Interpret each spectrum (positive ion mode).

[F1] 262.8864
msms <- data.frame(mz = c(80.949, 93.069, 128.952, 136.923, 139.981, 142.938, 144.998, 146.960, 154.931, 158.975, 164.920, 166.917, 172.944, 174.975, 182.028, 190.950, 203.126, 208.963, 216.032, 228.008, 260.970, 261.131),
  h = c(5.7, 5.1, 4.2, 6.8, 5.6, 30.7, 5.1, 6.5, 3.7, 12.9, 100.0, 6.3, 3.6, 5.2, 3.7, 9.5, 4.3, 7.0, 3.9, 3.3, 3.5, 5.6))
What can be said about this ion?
Reads as inorganic or metal-containing ion. (p = 0.65). RT 0.9 min.

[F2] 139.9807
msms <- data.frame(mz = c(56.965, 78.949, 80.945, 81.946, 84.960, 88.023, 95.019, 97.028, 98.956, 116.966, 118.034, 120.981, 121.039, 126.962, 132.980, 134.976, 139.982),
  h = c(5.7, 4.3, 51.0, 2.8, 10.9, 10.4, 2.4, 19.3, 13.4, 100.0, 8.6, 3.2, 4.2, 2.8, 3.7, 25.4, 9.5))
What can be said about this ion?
Reads as inorganic or metal-containing ion. (p = 0.80). RT 1.4 min.

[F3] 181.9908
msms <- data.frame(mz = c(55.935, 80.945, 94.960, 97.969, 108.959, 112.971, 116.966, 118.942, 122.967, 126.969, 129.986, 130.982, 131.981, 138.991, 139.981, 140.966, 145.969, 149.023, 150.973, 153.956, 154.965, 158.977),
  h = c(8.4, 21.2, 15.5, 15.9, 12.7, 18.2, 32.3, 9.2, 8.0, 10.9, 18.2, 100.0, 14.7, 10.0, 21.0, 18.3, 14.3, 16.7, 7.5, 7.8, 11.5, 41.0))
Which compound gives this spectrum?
Reads as inorganic or metal-containing ion. (p = 0.80). RT 1.7 min.

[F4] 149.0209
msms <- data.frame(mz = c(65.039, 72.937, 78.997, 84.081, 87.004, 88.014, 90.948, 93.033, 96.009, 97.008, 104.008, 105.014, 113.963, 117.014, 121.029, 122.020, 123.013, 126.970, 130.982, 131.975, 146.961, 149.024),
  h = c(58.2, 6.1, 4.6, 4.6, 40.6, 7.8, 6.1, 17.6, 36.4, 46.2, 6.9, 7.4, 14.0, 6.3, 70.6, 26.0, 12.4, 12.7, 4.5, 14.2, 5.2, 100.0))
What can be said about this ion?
The ion is C8H5O3+. RT 1.8 min.

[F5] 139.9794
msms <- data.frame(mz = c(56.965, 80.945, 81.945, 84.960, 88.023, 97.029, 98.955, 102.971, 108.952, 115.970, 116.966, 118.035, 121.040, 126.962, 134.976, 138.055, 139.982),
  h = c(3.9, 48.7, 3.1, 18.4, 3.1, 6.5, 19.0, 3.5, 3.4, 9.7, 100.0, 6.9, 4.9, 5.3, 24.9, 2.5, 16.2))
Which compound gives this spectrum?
Reads as inorganic or metal-containing ion. (p = 0.80). RT 1.9 min.

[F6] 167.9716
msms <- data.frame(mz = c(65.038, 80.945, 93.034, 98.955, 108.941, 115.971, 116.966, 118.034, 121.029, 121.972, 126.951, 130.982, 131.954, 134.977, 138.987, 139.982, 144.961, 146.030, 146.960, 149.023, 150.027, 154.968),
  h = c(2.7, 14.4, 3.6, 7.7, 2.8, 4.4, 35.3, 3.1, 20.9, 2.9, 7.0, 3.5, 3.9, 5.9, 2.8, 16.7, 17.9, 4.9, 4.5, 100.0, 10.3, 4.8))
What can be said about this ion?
Reads as inorganic or metal-containing ion. (p = 0.80). RT 2.5 min.

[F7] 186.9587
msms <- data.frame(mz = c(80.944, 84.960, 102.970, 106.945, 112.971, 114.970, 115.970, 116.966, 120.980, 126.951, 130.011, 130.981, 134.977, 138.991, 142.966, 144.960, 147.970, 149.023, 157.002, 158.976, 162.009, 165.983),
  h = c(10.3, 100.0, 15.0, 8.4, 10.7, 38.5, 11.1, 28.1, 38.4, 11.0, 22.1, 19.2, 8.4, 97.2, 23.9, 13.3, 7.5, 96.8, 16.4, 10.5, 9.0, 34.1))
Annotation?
Reads as inorganic or metal-containing ion. (p = 0.80). RT 2.8 min.

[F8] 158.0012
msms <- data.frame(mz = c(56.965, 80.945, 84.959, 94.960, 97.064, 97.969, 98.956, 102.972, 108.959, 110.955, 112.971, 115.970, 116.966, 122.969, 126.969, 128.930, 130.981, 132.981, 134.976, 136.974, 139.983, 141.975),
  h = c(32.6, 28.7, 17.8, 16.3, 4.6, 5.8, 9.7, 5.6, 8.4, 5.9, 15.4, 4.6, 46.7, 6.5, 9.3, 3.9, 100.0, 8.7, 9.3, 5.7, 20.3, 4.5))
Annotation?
Reads as inorganic or metal-containing ion. (p = 0.80). RT 3.3 min.

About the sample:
Organism: Taonia atomaria
Acquired on: LCMS-qTOF
Preparation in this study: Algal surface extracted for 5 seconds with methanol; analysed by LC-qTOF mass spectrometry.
Material: algal surface extract
Extract: methanol, 5 s surface rinse
Title: Taonia atomaria COHESION project surface extract
Accession: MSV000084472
